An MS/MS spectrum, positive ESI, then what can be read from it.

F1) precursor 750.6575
451.3775 (6%) (C28H51O4+)
453.3943 (17%) (C28H53O4+)
477.3950 (13%) (C30H53O4+)
479.4071 (8%)
491.4006 (9%)
493.4226 (5%)
505.4234 (5%) (C32H57O4+)
507.4465 (4%)
519.4469 (3%)
533.4598 (5%) (C34H61O4+)
547.4730 (3%) (C35H63O4+)
549.4762 (4%) (C34H63NO4+•)
561.4815 (7%)
575.5007 (7%)
577.5208 (5%) (C37H69O4+)
589.4918 (4%)
733.6156 (3%)
750.6575 (100%) (precursor)
Interpretation: Ion formula probably C46H88NO6+. A better scan would help confirm this. Retention 9.5 min.

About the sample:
Run type: pooled QC
Method: positive mode
Study: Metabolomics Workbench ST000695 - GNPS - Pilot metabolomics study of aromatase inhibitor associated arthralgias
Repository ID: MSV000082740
